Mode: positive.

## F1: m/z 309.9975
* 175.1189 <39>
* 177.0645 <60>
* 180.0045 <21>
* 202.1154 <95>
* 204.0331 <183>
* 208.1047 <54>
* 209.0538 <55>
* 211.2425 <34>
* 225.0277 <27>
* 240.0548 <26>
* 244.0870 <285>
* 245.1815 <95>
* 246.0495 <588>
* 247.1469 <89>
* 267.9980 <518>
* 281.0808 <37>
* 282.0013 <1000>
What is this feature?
Likely inorganic or metal-containing ion. This scan alone may not settle the call. Retention 2.6 min. Energy setting: 35.

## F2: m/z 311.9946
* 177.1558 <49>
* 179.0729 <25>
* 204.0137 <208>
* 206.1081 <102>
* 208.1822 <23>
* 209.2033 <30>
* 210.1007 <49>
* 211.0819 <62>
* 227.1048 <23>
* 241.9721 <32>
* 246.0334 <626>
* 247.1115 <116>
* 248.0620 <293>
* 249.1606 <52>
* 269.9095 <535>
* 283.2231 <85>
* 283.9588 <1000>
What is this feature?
Likely inorganic or metal-containing ion. This scan alone may not settle the call. Retention 2.6 min. Energy setting: 35.

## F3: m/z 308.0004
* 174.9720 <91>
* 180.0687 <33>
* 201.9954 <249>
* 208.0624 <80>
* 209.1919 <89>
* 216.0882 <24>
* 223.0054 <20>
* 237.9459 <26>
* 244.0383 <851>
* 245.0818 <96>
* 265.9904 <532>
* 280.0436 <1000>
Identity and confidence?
Likely inorganic or metal-containing ion. This scan alone may not settle the call. Retention 2.7 min. Energy setting: 35.

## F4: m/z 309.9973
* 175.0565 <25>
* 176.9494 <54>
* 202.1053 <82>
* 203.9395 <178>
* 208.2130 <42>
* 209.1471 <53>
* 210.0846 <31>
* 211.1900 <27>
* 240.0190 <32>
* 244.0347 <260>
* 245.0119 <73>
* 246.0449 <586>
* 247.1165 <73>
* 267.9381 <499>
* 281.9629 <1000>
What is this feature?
Likely inorganic or metal-containing ion. Retention 2.7 min. Energy setting: 35.

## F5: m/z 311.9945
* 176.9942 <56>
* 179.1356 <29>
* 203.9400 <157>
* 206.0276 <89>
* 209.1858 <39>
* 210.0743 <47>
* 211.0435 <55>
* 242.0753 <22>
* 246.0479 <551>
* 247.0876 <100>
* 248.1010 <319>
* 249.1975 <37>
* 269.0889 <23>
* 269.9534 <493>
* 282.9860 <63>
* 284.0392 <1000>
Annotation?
Likely inorganic or metal-containing ion. This scan alone may not settle the call. Retention 2.7 min. Energy setting: 35.

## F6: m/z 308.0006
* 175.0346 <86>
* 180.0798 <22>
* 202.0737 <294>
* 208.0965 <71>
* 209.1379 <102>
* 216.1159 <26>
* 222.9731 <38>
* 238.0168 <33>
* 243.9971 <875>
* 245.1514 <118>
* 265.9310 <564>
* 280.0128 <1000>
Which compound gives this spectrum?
Likely inorganic or metal-containing ion. This scan alone may not settle the call. Retention 2.7 min. Energy setting: 35.

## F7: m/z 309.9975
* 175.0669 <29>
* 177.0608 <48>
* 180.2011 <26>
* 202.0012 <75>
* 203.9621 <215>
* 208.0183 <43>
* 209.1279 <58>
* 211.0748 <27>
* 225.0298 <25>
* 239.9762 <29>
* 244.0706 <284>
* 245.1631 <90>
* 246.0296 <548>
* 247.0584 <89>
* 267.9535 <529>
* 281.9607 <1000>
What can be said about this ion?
Likely inorganic or metal-containing ion. This scan alone may not settle the call. Retention 2.7 min. Energy setting: 35.

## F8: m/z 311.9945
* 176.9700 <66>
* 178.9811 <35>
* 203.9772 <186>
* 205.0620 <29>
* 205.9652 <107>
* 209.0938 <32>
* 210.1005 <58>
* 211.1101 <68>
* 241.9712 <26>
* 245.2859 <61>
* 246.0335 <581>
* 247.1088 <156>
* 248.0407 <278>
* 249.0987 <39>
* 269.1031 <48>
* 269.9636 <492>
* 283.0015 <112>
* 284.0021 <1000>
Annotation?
Likely inorganic or metal-containing ion. This scan alone may not settle the call. Retention 2.7 min. Energy setting: 35.

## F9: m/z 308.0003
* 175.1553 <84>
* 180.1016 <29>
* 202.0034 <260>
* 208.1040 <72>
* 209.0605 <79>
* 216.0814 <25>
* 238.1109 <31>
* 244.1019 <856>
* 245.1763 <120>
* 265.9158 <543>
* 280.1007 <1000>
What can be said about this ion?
Likely inorganic or metal-containing ion. This scan alone may not settle the call. Retention 2.7 min. Energy setting: 35.

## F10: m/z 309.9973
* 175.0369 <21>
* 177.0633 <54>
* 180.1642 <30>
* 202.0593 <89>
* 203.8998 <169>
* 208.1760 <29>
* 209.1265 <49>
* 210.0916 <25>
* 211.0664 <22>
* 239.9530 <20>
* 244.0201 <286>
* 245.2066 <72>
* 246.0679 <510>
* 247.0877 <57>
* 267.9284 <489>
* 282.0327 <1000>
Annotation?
Likely inorganic or metal-containing ion. This scan alone may not settle the call. Retention 2.7 min. Energy setting: 35.

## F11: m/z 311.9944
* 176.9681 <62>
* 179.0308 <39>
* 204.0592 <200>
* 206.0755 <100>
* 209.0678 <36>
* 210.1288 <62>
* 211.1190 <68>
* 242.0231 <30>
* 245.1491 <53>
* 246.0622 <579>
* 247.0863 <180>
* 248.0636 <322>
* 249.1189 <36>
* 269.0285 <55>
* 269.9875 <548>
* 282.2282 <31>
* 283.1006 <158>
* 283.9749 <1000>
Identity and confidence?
Likely inorganic or metal-containing ion. This scan alone may not settle the call. Retention 2.8 min. Energy setting: 35.

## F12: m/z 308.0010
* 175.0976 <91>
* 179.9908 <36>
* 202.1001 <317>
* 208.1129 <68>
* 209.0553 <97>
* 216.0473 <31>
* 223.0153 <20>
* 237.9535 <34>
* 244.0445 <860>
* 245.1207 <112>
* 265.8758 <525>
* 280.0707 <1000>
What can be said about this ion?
Likely inorganic or metal-containing ion. This scan alone may not settle the call. Retention 2.8 min. Energy setting: 35.

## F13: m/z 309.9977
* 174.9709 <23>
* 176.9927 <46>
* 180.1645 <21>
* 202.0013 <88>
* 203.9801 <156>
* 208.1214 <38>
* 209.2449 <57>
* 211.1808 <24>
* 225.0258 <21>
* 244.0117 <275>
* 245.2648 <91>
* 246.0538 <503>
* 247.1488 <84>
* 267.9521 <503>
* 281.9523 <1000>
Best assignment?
Likely inorganic or metal-containing ion. This scan alone may not settle the call. Retention 2.8 min. Energy setting: 35.

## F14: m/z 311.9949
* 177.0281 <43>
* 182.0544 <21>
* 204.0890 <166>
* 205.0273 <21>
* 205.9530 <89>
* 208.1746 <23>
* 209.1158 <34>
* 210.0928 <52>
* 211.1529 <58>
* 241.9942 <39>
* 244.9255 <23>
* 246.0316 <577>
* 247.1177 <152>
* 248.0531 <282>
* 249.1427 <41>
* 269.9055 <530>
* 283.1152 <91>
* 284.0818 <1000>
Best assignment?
Likely inorganic or metal-containing ion. This scan alone may not settle the call. Retention 2.8 min. Energy setting: 35.

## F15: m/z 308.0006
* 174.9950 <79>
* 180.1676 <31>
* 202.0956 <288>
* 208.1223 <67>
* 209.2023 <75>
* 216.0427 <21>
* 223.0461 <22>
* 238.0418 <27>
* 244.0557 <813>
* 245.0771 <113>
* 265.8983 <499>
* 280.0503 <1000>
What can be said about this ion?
Likely inorganic or metal-containing ion. This scan alone may not settle the call. Retention 2.8 min. Energy setting: 35.

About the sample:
Source given for the study: Brassica oleracea var. capitata
Instrument: LTQ-FT (Thermo Fisher Scientific)
Sample metadata: tissue: leaf; organism: Brassica oleracea var. capitata; cultivar: Satsuki Jouou
Study: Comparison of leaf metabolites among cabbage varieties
